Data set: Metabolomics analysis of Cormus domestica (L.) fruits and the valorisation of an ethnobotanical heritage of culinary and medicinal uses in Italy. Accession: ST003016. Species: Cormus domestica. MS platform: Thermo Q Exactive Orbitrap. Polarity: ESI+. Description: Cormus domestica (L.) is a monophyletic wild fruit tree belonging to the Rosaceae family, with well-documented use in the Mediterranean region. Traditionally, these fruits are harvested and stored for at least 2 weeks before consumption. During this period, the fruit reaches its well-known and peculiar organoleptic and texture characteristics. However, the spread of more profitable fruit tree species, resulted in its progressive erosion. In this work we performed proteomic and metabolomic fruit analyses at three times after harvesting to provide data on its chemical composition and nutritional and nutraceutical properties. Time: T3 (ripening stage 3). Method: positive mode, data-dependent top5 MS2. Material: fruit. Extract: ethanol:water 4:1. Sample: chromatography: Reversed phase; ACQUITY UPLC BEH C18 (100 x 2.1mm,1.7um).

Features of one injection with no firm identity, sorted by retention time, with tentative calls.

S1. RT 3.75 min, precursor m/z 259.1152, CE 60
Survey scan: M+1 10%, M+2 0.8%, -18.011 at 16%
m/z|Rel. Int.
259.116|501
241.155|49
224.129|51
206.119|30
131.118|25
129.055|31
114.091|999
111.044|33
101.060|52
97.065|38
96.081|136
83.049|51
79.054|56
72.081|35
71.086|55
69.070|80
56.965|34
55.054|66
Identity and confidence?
Small ions: 114.091 C6H12NO+, 96.081 C6H10N+, 69.070 C5H9+. No formula scored well. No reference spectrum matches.

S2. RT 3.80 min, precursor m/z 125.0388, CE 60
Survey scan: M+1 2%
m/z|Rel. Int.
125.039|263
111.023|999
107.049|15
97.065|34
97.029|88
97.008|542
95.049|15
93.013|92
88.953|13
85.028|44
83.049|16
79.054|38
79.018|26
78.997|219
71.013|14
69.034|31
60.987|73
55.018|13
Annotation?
Reads as aluminium adduct ion (AlC2H10O4+). (p = 0.86)

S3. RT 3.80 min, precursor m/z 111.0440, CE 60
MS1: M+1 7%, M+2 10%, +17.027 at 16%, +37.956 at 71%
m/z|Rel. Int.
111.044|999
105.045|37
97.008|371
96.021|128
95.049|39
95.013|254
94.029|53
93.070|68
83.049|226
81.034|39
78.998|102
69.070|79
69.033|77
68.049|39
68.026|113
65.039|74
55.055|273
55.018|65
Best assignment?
Mass differences fit CO to 83.049, CH2O to 81.034, C2H2O to 69.033, CH2O2 to 65.039. Main product ions: 95.013 C5H3O2+, 83.049 C5H7O+, 55.055 C4H7+. Ion C6H7O2+, likely [M+H]+ of C6H6O2; structure open. (p = 0.85).
Structure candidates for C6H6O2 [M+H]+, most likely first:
2-Acetylfuran, CC(=O)c1ccco1: 6%
Hydroquinone, Oc1ccc(O)cc1: 6%
Resorcinol, Oc1cccc(O)c1: 6%
Catechol, Oc1ccccc1O: 4%
other: 78%

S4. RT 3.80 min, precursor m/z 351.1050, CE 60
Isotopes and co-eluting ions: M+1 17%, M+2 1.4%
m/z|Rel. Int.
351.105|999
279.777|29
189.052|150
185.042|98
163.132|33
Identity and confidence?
Mass differences fit C6H10O5 to 189.052. Main product ions: 189.052 C9H10NaO3+, 185.042 C6H10NaO5+. Ion C15H20NaO8+, likely [M+Na]+ of C15H20O8; structure open. (p = 0.84).
Structure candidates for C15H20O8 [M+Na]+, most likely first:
CC(=O)c1c(C)cc(OC2OC(CO)C(O)C(O)C2O)cc1O: 9%
Dihydromelilotoside, O=C(O)CCc1ccccc1OC1OC(CO)C(O)C(O)C1O: 4%
CC(=O)c1cc(OC2OC(CO)C(O)C(O)C2O)cc(O)c1C: 3%
other: 84%

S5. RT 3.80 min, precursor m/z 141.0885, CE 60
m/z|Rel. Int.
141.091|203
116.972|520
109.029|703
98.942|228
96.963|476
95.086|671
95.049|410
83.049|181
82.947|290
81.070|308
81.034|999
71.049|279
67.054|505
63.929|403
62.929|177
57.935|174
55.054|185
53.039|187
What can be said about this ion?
Assigned ions: 95.086 C7H11+, 95.049 C6H7O+, 81.070 C6H9+, 81.034 C5H5O+, 71.049 C4H7O+, 67.054 C5H7+. Tentative composition C8H13O2+. (p = 0.87) The spectrum may be mixed.

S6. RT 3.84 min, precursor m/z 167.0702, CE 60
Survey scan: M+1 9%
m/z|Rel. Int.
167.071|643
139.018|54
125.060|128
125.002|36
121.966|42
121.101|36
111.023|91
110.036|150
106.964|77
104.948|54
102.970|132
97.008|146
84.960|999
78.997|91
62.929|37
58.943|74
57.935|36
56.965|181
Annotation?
Mass differences fit C2H2O to 125.060. Ion C9H11O3+, likely [M+H]+ of C9H10O3; structure open. Much of the strong signal is not assigned to this ion.

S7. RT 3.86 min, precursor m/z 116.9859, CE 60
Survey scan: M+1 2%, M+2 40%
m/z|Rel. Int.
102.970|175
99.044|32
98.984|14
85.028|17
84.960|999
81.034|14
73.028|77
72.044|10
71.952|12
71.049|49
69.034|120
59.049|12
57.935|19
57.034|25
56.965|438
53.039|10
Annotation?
Reads as inorganic or metal-containing ion. (p = 0.80)

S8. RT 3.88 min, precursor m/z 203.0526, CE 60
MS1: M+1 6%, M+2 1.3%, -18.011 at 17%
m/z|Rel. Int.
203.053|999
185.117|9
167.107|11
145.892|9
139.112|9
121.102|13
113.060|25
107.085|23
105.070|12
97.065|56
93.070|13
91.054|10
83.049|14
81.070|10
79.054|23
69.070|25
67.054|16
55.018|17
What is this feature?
Tentative composition C6H12NaO6+. This ion alone may not settle the call. (p = 0.73)

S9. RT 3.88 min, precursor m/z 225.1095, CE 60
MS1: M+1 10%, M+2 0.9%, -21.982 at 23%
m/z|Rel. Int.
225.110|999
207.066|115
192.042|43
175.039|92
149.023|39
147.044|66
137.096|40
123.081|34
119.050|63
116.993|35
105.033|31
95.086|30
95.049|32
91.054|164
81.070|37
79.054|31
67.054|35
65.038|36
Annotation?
Ion C10H18NaO4+, likely [M+Na]+ of C10H18O4; structure open. This scan alone may not settle the call. (p = 0.88).
Structure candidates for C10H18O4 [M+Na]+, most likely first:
Sebacic acid, O=C(O)CCCCCCCCC(=O)O: 21%
other: 79%

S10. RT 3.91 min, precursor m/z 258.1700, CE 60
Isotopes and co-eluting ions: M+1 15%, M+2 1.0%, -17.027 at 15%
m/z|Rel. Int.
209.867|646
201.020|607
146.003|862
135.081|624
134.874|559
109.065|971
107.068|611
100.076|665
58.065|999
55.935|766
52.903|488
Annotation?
Tentative composition C13H24NO4+. This scan alone may not settle the call. Much of the strong signal is not assigned to this ion.

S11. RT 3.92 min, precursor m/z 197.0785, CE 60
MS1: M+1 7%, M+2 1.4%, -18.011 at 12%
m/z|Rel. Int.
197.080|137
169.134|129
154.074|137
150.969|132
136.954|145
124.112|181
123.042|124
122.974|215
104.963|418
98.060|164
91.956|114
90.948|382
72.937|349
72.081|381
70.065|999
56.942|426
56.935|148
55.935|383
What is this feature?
No formula scored well. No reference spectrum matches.

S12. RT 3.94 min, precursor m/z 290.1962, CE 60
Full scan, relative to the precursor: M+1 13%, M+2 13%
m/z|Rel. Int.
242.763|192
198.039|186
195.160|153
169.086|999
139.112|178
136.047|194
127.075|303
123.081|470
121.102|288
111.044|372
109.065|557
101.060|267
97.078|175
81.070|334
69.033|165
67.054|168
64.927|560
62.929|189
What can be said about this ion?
Ion C14H28NO5+, likely [M+NH4]+ of C14H24O5; structure open. (p = 0.70)

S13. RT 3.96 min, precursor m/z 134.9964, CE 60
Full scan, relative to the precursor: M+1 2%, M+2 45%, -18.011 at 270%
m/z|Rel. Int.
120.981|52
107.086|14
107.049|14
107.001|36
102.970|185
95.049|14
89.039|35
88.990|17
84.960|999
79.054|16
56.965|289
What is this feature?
Reads as calcium adduct ion (CaC2H7O4+). (p = 0.78)

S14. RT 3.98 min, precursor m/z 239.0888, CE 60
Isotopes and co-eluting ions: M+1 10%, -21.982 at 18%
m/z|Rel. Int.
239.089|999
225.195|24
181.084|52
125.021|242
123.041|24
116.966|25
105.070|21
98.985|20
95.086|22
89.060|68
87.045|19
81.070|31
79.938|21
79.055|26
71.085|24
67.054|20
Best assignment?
Ion C10H16NaO5+, likely [M+Na]+ of C10H16O5; structure open. (p = 0.81)

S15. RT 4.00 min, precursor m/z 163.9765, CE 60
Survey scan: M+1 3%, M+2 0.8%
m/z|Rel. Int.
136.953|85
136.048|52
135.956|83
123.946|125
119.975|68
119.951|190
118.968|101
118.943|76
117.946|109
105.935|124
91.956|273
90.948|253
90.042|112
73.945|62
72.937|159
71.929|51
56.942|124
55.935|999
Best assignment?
Reads as inorganic or metal-containing ion. (p = 0.80)
